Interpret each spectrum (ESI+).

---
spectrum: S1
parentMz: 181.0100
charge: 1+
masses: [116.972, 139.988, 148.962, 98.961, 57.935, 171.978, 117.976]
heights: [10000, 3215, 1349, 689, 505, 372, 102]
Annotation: Reads as inorganic or metal-containing ion. Confidence 0.80. tR 589 s.

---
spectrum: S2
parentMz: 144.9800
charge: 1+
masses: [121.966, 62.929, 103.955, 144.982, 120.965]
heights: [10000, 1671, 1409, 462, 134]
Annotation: Reads as inorganic or metal-containing ion. This scan alone may not settle the call. Confidence 0.76. tR 592 s.

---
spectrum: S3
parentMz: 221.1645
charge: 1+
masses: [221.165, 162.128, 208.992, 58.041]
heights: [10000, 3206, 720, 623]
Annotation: C13H21N2O+; most likely C13H20N2O as [M+H]+. No structure assigned. Confidence 0.81. tR 594 s.
Peak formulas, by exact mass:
162.128 C11H16N+ (C2H5NO lost)
221.165 precursor

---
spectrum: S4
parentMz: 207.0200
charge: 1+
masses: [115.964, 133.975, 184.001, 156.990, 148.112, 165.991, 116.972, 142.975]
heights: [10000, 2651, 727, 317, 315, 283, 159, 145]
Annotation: Reads as inorganic or metal-containing ion. This scan alone may not settle the call. Confidence 0.78. tR 598 s.

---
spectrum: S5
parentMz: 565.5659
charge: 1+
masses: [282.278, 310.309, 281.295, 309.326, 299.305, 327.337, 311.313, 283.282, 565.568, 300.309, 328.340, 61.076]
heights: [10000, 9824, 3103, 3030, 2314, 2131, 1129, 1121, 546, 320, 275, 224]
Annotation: Likely N-[2-(hexadecanoylamino)ethyl]octadecanamide, CCCCCCCCCCCCCCCCCC(=O)NCCNC(=O)CCCCCCCCCCCCCCC or a close isomer (C36H72N2O2, [M+H]+). Class: Fatty Acyls. Confidence 0.73. tR 605 s.
Chance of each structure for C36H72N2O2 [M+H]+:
0.73 N-[2-(hexadecanoylamino)ethyl]octadecanamide, CCCCCCCCCCCCCCCCCC(=O)NCCNC(=O)CCCCCCCCCCCCCCC
0.27 something else
Peak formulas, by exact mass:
281.295 C18H37N2+
282.278 C18H36NO+
299.305 C18H39N2O+
309.326 C20H41N2+
310.309 C20H40NO+
327.337 C20H43N2O+
565.568 precursor

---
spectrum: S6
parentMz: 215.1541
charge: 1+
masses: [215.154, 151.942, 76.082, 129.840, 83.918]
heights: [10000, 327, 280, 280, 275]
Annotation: Best ion formula, uncertain: C14H19N2+. This scan alone may not settle the call. tR 606 s.

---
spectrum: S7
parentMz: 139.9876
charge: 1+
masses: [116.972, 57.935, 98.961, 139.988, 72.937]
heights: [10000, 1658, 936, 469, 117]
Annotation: Reads as inorganic or metal-containing ion. Confidence 0.80. tR 607 s.

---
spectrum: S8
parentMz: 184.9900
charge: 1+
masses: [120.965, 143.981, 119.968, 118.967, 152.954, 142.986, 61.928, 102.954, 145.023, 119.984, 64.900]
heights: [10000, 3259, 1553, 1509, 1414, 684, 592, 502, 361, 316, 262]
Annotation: Reads as inorganic or metal-containing ion. Confidence 0.80. tR 608 s.

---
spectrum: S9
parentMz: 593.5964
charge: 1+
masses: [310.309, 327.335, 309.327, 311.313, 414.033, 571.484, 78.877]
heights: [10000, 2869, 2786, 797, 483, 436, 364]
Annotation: Likely CCCCCCCCCCCCCCCCCC(=O)NCCNC(=O)CCCCCCCCCCCCCCCCC or a close isomer (C38H76N2O2, [M+H]+). Class: Fatty Acyls. Confidence 0.75. tR 608 s.
Chance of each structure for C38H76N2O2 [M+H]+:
0.75 CCCCCCCCCCCCCCCCCC(=O)NCCNC(=O)CCCCCCCCCCCCCCCCC
0.25 something else
Peak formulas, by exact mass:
309.327 C20H41N2+
310.309 C20H40NO+

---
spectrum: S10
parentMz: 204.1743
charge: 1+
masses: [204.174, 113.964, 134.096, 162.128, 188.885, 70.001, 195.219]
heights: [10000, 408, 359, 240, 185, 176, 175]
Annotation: The ion is C14H22N+. tR 609 s.

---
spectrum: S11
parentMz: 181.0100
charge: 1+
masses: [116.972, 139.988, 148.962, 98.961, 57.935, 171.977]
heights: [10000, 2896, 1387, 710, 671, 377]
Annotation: Reads as inorganic or metal-containing ion. Confidence 0.80. tR 610 s.

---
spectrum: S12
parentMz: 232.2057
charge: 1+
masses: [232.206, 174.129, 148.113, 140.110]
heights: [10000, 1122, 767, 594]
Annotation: The ion is C16H26N+. This scan alone may not settle the call. tR 611 s.

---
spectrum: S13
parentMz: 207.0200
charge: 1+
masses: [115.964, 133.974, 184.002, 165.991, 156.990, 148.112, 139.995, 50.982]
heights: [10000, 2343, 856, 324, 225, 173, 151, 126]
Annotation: Reads as inorganic or metal-containing ion. This scan alone may not settle the call. Confidence 0.78. tR 614 s.

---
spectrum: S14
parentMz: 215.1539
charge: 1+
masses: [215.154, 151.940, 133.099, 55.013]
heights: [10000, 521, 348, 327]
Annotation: Best ion formula, uncertain: C14H19N2+. This scan alone may not settle the call. tR 616 s.

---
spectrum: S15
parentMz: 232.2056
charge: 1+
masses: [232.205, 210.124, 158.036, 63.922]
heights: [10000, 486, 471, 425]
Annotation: Best ion formula, uncertain: C16H26N+. This scan alone may not settle the call. tR 621 s.

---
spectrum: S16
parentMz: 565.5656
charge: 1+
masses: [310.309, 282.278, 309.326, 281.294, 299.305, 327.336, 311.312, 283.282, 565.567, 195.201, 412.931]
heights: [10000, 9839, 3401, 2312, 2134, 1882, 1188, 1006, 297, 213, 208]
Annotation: Likely N-[2-(hexadecanoylamino)ethyl]octadecanamide, CCCCCCCCCCCCCCCCCC(=O)NCCNC(=O)CCCCCCCCCCCCCCC or a close isomer (C36H72N2O2, [M+H]+). Class: Fatty Acyls. Confidence 0.73. tR 626 s.
Chance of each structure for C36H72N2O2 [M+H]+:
0.73 N-[2-(hexadecanoylamino)ethyl]octadecanamide, CCCCCCCCCCCCCCCCCC(=O)NCCNC(=O)CCCCCCCCCCCCCCC
0.27 something else
Peak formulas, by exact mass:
281.294 C18H37N2+
282.278 C18H36NO+
299.305 C18H39N2O+
309.326 C20H41N2+
310.309 C20H40NO+
327.336 C20H43N2O+
565.567 precursor

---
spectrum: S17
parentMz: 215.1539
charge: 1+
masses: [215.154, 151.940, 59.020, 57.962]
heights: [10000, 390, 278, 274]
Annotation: Best ion formula, uncertain: C14H19N2+. This scan alone may not settle the call. tR 626 s.

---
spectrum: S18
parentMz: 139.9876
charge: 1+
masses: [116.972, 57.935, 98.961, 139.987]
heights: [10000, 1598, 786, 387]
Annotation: Reads as inorganic or metal-containing ion. Confidence 0.80. tR 627 s.

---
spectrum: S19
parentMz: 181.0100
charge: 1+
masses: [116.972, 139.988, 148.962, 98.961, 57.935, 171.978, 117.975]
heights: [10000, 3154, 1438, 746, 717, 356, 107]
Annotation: Reads as inorganic or metal-containing ion. Confidence 0.80. tR 631 s.

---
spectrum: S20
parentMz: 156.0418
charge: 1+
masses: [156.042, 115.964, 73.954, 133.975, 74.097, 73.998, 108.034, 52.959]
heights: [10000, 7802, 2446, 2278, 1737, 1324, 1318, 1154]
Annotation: Reads as inorganic or metal-containing ion. This scan alone may not settle the call. Confidence 0.78. tR 636 s.

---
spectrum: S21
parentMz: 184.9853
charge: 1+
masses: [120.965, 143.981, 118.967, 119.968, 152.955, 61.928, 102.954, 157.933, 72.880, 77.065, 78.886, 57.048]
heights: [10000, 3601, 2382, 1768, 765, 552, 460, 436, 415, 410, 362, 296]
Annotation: Reads as inorganic or metal-containing ion. Confidence 0.80. tR 638 s.

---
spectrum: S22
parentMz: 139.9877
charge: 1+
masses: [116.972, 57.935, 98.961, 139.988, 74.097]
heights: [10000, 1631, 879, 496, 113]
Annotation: Reads as inorganic or metal-containing ion. Confidence 0.80. tR 638 s.

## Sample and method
Organism or sample type: Rattus
Mass spectrometer: Q Exactive
Preparation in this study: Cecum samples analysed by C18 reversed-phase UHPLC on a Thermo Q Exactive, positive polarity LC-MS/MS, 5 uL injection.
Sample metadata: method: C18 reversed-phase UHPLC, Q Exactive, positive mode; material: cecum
Study: SEED - Rat Cecum
Tags: SEED, CMI, rat, cecum
Accession: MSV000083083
